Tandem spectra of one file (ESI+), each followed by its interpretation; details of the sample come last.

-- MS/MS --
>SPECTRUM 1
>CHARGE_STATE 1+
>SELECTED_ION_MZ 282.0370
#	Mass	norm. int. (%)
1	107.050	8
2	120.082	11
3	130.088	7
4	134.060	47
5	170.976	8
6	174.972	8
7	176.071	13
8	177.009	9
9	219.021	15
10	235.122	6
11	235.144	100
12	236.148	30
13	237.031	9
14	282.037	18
Tentative composition C10H13KNO6+. Another ion of the same compound would help confirm this. RT 0.5 min.

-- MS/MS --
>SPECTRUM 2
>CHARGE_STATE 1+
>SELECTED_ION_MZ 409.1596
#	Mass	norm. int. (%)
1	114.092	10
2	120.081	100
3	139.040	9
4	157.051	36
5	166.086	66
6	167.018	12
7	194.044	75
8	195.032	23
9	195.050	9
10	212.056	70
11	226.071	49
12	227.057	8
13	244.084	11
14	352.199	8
By mass alone: 120.081 C8H10N+. Possible markers: 120.081 (phenylalanine immonium). Formula candidates: C19H25N2O8+ (78% of fragment height). RT 0.6 min.

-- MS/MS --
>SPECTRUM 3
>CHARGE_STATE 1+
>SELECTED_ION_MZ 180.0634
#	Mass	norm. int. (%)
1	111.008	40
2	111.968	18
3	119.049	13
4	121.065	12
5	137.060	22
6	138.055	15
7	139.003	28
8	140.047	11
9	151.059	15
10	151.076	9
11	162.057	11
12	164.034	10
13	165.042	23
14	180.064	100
Ion formula C7H11NNaO3+; adduct and structure open. Another ion of the same compound would help confirm this. RT 0.6 min.

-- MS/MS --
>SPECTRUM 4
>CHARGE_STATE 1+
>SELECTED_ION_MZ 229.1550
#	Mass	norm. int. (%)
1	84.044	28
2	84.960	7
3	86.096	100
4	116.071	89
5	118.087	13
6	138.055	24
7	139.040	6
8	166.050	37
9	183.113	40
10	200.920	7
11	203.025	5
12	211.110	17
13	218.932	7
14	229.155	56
Likely formula C11H20N2O3 ([M+H]+, ion C11H21N2O3+). Class: Carboxylic acids and derivatives. This scan alone may not settle the call. (p = 0.90). RT 0.9 min.
Fragment ions: 229.155 precursor; 183.113 C9H15N2O2+ (C2H6O lost); 118.087 C5H12NO2+; 116.071 C5H10NO2+; 86.096 C5H12N+; 84.044 C4H6NO+

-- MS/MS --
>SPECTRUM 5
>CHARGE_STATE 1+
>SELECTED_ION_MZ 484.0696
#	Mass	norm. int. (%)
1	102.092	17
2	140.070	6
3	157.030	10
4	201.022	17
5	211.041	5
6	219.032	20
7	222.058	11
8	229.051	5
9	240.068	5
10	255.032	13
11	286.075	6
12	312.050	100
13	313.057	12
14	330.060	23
Tentative composition C17H19NNaO14+. Another ion of the same compound would help confirm this. (p = 0.51). RT 1.5 min.
Fragment ions: 330.060 C16H12NO7+; 312.050 C16H10NO6+; 255.032 C5H12NaO10+; 229.051 C13H9O4+; 222.058 C5H13NNaO7+

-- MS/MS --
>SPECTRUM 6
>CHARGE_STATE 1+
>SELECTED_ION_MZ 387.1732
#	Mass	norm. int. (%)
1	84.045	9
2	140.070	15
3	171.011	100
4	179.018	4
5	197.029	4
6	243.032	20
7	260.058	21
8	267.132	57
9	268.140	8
Tentative composition C15H28N2NaO8+. This scan alone may not settle the call. RT 1.5 min.

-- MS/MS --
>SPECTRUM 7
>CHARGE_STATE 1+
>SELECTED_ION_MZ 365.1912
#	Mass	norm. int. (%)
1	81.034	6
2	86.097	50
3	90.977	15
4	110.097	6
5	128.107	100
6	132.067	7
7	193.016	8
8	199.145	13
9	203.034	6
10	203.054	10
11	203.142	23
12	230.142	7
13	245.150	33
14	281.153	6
Likely formula C15H28N2O8 ([M+H]+, ion C15H29N2O8+). (p = 0.89). RT 1.5 min.
Fragment ions: 245.150 C11H21N2O4+; 203.142 C14H19O+; 203.054 C8H11O6+; 128.107 C7H14NO+; 110.097 C7H12N+; 86.097 C5H12N+; 81.034 C5H5O+

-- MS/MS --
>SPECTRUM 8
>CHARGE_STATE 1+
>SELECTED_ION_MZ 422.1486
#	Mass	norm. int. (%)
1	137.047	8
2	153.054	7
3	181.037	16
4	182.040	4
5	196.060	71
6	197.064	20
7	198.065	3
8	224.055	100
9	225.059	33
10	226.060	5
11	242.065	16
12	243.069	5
[M+NH4]+ of C16H21NO11; a weak lead is COc1ccc2c(c1OC)OC(OC1OC(CO)C(O)C(O)C1O)C(=O)N2O or something close to it. The selected precursor is its M+1 isotope peak. (p = 0.55). RT 2.0 min.

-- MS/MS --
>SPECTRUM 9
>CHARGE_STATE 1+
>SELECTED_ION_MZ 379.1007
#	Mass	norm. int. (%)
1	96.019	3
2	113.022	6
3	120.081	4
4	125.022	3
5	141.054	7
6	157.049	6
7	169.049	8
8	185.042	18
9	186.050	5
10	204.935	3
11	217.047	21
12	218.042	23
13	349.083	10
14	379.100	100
Precursor loses C6H10O5 to 217.047. By mass alone: 120.081 C8H10N+, 96.019 C3H2N3O+. Possible markers: 120.081 (phenylalanine immonium). RT 2.1 min.

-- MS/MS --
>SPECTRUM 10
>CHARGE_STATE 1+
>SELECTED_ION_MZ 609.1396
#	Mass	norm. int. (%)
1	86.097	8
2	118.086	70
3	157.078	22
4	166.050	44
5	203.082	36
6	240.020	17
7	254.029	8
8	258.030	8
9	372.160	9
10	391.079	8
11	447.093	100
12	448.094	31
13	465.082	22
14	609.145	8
By mass alone: 118.086 C5H12NO2+, 86.097 C5H12N+. RT 2.1 min.

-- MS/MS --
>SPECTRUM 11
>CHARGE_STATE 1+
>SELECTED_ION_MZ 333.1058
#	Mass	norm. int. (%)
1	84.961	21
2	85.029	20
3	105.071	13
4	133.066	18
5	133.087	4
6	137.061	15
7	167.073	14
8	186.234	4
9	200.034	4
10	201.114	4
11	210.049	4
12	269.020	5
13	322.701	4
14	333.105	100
By mass alone: 105.071 C8H9+, 85.029 C4H5O2+. RT 2.6 min.

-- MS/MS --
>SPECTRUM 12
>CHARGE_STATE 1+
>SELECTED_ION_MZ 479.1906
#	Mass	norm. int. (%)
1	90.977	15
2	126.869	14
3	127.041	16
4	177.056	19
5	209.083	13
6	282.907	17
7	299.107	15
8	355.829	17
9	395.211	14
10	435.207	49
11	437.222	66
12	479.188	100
Tentative composition C22H32NaO10+. Another ion of the same compound would help confirm this. Some main peaks are unassigned, so the spectrum may be mixed. RT 3.0 min.

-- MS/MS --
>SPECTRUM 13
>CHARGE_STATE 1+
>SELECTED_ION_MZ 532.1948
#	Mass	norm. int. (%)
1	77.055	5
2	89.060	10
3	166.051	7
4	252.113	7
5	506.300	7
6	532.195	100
Ion formula C28H31NNaO8+; adduct and structure open. Another ion of the same compound would help confirm this. RT 3.0 min.

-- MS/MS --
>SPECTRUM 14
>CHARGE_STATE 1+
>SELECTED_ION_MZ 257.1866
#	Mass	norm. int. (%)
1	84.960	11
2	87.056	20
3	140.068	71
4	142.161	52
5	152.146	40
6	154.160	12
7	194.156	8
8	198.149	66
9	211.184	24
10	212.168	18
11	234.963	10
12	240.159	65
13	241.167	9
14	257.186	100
Tentative composition C13H25N2O3+. Another ion of the same compound would help confirm this. RT 3.0 min.

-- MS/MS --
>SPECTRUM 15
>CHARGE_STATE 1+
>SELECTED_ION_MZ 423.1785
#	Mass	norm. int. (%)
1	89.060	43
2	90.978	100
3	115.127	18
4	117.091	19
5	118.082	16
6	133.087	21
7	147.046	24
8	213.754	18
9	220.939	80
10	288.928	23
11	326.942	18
By mass alone: 133.087 C6H13O3+, 117.091 C6H13O2+, 89.060 C4H9O2+. Possible markers: 133.087 (polyethylene glycol unit), 89.060 (polyethylene glycol unit). RT 3.1 min.

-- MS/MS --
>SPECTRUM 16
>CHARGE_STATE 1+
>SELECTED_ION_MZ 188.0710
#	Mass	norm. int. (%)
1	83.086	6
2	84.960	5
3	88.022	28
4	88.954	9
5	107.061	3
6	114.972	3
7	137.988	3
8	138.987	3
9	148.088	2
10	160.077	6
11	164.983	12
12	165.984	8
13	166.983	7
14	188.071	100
Tentative composition C11H10NO2+. This spectrum alone may not be enough to confirm it. RT 3.2 min.

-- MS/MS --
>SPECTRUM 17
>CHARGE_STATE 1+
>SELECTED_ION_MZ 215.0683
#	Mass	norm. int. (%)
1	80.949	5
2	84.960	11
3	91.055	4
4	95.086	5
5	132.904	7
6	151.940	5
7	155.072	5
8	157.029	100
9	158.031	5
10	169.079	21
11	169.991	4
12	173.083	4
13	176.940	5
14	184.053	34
Ion formula C11H12NaO3+; adduct and structure open. Another ion of the same compound would help confirm this. RT 3.2 min.

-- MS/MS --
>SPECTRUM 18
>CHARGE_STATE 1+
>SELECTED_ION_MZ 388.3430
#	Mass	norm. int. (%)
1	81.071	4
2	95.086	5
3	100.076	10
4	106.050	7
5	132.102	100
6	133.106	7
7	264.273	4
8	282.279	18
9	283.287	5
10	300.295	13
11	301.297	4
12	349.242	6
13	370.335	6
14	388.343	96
Tentative composition C22H46NO4+. Another ion of the same compound would help confirm this. (p = 0.54). RT 5.2 min.
Fragment ions: 388.343 precursor; 282.279 C18H36NO+; 132.102 C6H14NO2+; 106.050 C3H8NO3+; 100.076 C5H10NO+; 95.086 C7H11+; 81.071 C6H9+

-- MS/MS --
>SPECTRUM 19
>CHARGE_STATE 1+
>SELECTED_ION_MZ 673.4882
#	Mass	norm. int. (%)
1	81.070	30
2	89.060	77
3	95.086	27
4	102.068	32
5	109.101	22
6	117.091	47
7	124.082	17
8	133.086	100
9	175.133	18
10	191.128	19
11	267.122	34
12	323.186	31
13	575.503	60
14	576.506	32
By mass alone: 109.101 C8H13+, 95.086 C7H11+, 89.060 C4H9O2+, 81.070 C6H9+. Possible markers: 89.060 (polyethylene glycol unit). RT 5.7 min.

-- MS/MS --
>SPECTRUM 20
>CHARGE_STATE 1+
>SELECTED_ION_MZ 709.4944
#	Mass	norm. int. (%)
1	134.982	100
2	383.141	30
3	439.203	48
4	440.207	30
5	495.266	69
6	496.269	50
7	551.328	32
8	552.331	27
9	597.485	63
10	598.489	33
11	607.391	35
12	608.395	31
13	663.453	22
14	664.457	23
Precursor loses C2H6O to 663.453. RT 5.8 min.

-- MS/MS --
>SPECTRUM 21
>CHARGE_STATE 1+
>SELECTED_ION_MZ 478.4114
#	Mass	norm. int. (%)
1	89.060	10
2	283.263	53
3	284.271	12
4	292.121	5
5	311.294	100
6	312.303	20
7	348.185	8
Tentative composition C26H56NO6+. This scan alone may not settle the call. Some main peaks are unassigned, so the spectrum may be mixed. RT 6.0 min.

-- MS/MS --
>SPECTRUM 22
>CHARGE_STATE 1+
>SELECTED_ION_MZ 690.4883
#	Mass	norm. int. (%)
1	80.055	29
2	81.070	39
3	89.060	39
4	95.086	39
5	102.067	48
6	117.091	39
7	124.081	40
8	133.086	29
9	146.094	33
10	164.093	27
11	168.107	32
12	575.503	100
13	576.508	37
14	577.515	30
By mass alone: 117.091 C6H13O2+, 95.086 C7H11+, 89.060 C4H9O2+, 81.070 C6H9+. Possible markers: 89.060 (polyethylene glycol unit). RT 6.2 min.

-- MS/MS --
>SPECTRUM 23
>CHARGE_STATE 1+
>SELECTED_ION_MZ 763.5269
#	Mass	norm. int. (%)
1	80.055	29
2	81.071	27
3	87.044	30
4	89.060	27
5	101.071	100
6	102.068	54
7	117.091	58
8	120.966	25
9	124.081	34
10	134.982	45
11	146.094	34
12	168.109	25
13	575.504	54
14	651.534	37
By mass alone: 117.091 C6H13O2+, 101.071 C4H9N2O+, 89.060 C4H9O2+, 87.044 C4H7O2+. Possible markers: 89.060 (polyethylene glycol unit). RT 6.4 min.

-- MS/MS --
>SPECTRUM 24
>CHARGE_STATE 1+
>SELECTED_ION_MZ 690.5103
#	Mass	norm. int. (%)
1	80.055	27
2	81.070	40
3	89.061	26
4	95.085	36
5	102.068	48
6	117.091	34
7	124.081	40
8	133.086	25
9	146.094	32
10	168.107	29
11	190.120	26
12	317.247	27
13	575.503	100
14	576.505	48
Tentative composition C37H73NO8P+. This scan alone may not settle the call. (p = 0.80). RT 6.4 min.
Fragment ions: 317.247 C21H33O2+; 117.091 C6H13O2+; 95.085 C7H11+; 81.070 C6H9+

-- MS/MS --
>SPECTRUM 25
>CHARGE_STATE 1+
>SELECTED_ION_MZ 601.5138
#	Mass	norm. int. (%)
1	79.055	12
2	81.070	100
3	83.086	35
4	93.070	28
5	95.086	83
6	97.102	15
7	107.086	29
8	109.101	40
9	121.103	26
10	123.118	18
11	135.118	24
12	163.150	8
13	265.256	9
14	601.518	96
By mass alone: 109.101 C8H13+, 107.086 C8H11+, 95.086 C7H11+, 93.070 C7H9+, 83.086 C6H11+, 81.070 C6H9+, 79.055 C6H7+. RT 6.7 min.

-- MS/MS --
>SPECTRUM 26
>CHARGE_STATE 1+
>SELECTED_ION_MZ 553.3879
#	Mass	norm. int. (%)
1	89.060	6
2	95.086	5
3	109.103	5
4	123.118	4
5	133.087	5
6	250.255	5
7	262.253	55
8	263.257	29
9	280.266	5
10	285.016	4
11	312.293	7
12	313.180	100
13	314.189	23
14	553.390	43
[M+Na]+ of C33H54O5; a weak lead is vitamin e succinate, Cc1c(C)c2c(c(C)c1OC(=O)CCC(=O)O)CCC(C)(CCCC(C)CCCC(C)CCCC(C)C)O2 or something close to it. (p = 0.60). RT 6.8 min.
Ranked candidates for C33H54O5 [M+Na]+: 0.39 vitamin e succinate, Cc1c(C)c2c(c(C)c1OC(=O)CCC(=O)O)CCC(C)(CCCC(C)CCCC(C)CCCC(C)C)O2; 0.61 other
Fragment ions: 553.390 precursor; 314.189 C20H26O3+•; 313.180 C20H25O3+; 95.086 C7H11+

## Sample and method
Species: Zea mays with Bacillus subtilis
MS platform: Q-Exactive
Preparation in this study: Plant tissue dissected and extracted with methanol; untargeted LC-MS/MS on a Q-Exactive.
Extract: methanol
Treatment: Bacillus subtilis inoculation
Material: corn plant tissue
Study: Corn-Bacillus Interaction V
Accession: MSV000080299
